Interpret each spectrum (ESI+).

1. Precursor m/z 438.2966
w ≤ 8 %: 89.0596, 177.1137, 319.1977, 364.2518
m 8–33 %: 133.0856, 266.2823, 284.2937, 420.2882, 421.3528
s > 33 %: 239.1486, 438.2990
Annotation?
Best ion formula, uncertain: C21H45NO6P+. Elutes at 2.0 min.

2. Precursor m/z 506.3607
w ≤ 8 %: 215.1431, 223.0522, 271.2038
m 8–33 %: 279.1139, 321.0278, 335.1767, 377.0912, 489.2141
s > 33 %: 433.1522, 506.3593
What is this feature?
Best ion formula, uncertain: C26H53NO6P+. Much of the strong signal is not assigned to this ion. Elutes at 2.0 min.

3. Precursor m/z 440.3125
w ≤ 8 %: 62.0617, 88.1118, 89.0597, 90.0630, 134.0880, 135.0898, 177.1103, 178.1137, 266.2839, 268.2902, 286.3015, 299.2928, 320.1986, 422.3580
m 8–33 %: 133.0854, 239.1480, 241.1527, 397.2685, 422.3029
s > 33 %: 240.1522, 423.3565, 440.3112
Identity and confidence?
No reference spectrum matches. No formula scored well. Mass differences fit H2O to 422.3029. By mass alone: 89.0597 C4H9O2+, 88.1118 C5H14N+. Commonly read as 89.0597 (polyethylene glycol unit), though other structures fit. Elutes at 2.1 min.

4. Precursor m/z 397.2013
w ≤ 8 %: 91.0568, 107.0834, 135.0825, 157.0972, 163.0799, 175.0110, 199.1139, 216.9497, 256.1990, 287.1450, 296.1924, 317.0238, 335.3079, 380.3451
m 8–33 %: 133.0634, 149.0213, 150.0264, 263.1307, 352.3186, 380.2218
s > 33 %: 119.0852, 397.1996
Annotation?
Best ion formula, uncertain: C24H29O5+. This scan alone may not settle the call. Elutes at 2.1 min.

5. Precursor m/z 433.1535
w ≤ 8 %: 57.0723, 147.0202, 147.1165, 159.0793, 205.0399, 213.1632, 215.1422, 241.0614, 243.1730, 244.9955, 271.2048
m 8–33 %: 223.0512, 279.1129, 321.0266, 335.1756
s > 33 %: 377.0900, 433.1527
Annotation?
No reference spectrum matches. No formula scored well. Mass differences fit C4H8 to 377.0900. By mass alone: 147.1165 C11H15+. Elutes at 2.1 min.

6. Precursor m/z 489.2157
m 8–33 %: 147.0193
s > 33 %: 321.0265, 377.0899 [C15H23O7P2+], 433.1515 [C19H31O7P2+], 489.2136 [C23H39O7P2+ precursor]
Best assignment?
Best ion formula, uncertain: C23H39O7P2+. Another ion of the same compound would help confirm this. Elutes at 2.1 min.

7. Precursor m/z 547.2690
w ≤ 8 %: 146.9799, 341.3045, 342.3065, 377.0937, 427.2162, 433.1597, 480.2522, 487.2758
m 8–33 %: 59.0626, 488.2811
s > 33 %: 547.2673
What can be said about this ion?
Best ion formula, uncertain: C25H45N2O7P2+. Another ion of the same compound would help confirm this. Elutes at 2.1 min.

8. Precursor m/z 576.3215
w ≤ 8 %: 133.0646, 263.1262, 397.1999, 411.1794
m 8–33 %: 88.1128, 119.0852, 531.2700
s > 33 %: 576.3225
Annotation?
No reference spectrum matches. No formula scored well. By mass alone: 119.0852 C9H11+, 88.1128 C5H14N+. Elutes at 2.1 min.

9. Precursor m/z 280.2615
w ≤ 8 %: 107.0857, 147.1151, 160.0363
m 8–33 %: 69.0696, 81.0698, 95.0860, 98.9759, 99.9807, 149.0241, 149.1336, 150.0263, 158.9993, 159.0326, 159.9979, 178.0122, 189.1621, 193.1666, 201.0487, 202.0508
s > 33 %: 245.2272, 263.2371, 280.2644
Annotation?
Best ion formula, uncertain: C18H34NO+. Elutes at 2.2 min.

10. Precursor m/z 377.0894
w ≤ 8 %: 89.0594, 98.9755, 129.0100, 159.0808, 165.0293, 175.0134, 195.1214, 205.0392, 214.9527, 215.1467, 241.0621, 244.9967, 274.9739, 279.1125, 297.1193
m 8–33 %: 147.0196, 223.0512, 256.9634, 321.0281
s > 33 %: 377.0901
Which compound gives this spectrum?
Reads as iron adduct ion (FeC17H23NO5+). Elutes at 2.2 min.

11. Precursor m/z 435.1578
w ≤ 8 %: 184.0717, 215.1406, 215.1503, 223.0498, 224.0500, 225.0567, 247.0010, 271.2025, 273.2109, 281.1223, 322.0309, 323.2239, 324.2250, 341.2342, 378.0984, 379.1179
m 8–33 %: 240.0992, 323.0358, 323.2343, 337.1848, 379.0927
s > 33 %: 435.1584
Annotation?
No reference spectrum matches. No formula scored well. Elutes at 2.2 min.

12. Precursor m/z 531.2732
w ≤ 8 %: 235.1465, 263.1266 [C15H19O4+], 307.1166 [C16H19O6+], 472.3000
m 8–33 %: 133.0645 [C9H9O+], 397.1989 [C24H29O5+], 411.1778 [C24H27O6+]
s > 33 %: 119.0854 [C9H11+], 531.2725 [C33H39O6+ precursor]
What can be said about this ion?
Best ion formula, uncertain: C33H39O6+. Another ion of the same compound would help confirm this. Elutes at 2.2 min.

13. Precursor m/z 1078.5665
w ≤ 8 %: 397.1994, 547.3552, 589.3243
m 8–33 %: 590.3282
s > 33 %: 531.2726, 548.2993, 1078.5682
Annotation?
Best ion formula, uncertain: C66H80NO12+. Another ion of the same compound would help confirm this. Much of the strong signal is not assigned to this ion. Elutes at 2.2 min.

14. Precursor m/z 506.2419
w ≤ 8 %: 335.1763
m 8–33 %: 147.0197 [C5H8O3P+], 506.2429 [C23H42NO7P2+ precursor]
s > 33 %: 321.0284 [C11H15O7P2+], 377.0912 [C15H23O7P2+], 433.1535 [C19H31O7P2+], 489.2159 [C23H39O7P2+]
Which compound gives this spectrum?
Likely formula C23H38O7P2 ([M+NH4]+, ion C23H42NO7P2+). Elutes at 2.2 min.
Candidates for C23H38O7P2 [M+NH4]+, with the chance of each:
  CC(C)(C)c1cc(C(C)(C)C)c(OP2OCC3(CO2)COP(=O)(O)OC3)c(C(C)(C)C)c1 (in silico): 18%
  none of these: 82%

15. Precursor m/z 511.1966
w ≤ 8 %: 184.0720, 493.3498
s > 33 %: 455.1338 [C19H30NaO7P2+], 511.1980 [C23H38NaO7P2+ precursor]
Which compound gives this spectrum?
Likely formula C23H38O7P2 ([M+Na]+, ion C23H38NaO7P2+). Another ion of the same compound would help confirm this. Elutes at 2.2 min.

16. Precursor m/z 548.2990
w ≤ 8 %: 235.1471 [C18H19+], 243.1004 [C15H15O3+]
m 8–33 %: 133.0643 [C9H9O+], 307.1165 [C16H19O6+], 411.1798 [C24H27O6+], 548.2985 [C33H42NO6+ precursor]
s > 33 %: 119.0853 [C9H11+], 263.1276 [C15H19O4+], 397.2000 [C24H29O5+], 531.2716 [C33H39O6+]
Best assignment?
Likely formula C33H38O6 ([M+NH4]+, ion C33H42NO6+). Elutes at 2.2 min.

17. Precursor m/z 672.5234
w ≤ 8 %: 89.0602 [C4H9O2+], 133.0850 [C6H13O3+], 177.1107, 184.0730, 221.1366, 295.1934 [C20H25NO+•], 296.1956, 313.2027, 314.2081, 371.2236, 415.2522 [C18H39O10+], 489.3539, 543.8491, 544.3458, 551.4384, 552.4378 [C33H60O6+•], 570.4480, 612.4554, 613.3453, 655.5005 [C34H71O11+]
m 8–33 %: 459.2789 [C20H43O11+]
s > 33 %: 672.5239 [C34H74NO11+ precursor]
Which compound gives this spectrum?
Likely formula C34H70O11 ([M+NH4]+, ion C34H74NO11+). Class: Organooxygen compounds. Elutes at 2.2 min.
Candidates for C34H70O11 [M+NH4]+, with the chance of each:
  CCCCCCCCCCCCCCOCCOCCOCCOCCOCCOCCOCCOCCOCCOCCO: 35%
  CCCCCCCCCCCCC(C)OCCOCCOCCOCCOCCOCCOCCOCCOCCOCCO (in silico): 5%
  none of these: 60%

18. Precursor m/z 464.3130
w ≤ 8 %: 88.1125 [C5H14N+], 155.0054, 173.0239, 390.2722, 429.3190
m 8–33 %: 292.2969, 310.3103 [C20H40NO+], 446.3008 [C23H45NO5P+]
s > 33 %: 464.3122 [C23H47NO6P+ precursor]
Best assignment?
Ion formula C23H47NO6P+; adduct and structure open. Class: Glycerophospholipids. This scan alone may not settle the call. Elutes at 2.2 min.

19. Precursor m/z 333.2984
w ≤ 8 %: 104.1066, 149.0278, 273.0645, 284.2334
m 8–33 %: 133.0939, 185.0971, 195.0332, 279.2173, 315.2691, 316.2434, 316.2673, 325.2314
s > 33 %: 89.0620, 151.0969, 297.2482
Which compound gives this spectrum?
Ion formula C19H41O4+; adduct and structure open. This scan alone may not settle the call. Elutes at 2.3 min.

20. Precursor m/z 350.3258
w ≤ 8 %: 133.0854
m 8–33 %: 89.0608, 350.3248 [C19H44NO4+ precursor]
s > 33 %: 151.0965 [C6H15O4+], 333.2990 [C19H41O4+]
What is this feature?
[M+NH4]+ of C19H40O4; a weak lead is 2-[2-(2-tridecoxyethoxy)ethoxy]ethanol, CCCCCCCCCCCCCOCCOCCOCCO or something close to it. Class: Organooxygen compounds. Elutes at 2.3 min.
Candidates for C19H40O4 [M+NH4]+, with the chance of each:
  2-[2-(2-tridecoxyethoxy)ethoxy]ethanol, CCCCCCCCCCCCCOCCOCCOCCO: 51%
  none of these: 49%

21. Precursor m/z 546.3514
w ≤ 8 %: 104.1075 [C5H14NO+], 146.9812 [C2H5NaO4P+]
m 8–33 %: 341.3046 [C21H41O3+]
s > 33 %: 487.2788 [C23H45NaO7P+], 546.3519 [C26H54NNaO7P+ precursor]
What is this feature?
Likely the lipid LPC 18:0 (C26H54NO7P, [M+Na]+). Elutes at 2.3 min.

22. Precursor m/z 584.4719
w ≤ 8 %: 89.0603 [C4H9O2+], 177.1116 [C8H17O4+], 221.1377 [C10H21O5+], 327.2009 [C14H31O8+], 567.4462 [C30H63O9+]
m 8–33 %: 133.0854 [C6H13O3+], 526.3764
s > 33 %: 371.2276 [C16H35O9+], 584.4726 [C30H66NO9+ precursor]
Which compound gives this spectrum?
[M+NH4]+ of C30H62O9; a weak lead is CCCCCCCCCCCCCCOCCOCCOCCOCCOCCOCCOCCOCCO or something close to it. Class: Organooxygen compounds. Elutes at 2.3 min.
Candidates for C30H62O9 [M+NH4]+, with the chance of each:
  CCCCCCCCCCCCCCOCCOCCOCCOCCOCCOCCOCCOCCO: 39%
  CCCCCCCCCCCCC(C)OCCOCCOCCOCCOCCOCCOCCOCCO (in silico): 5%
  none of these: 56%

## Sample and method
Species: Rattus norvegicus
Method: reversed phase LC-QTOF
Treatment: caloric restriction 40%
Feeding state: Fed
Material: plasma
Genotype: high capacity runner
Time: 52 weeks of diet
Dataset: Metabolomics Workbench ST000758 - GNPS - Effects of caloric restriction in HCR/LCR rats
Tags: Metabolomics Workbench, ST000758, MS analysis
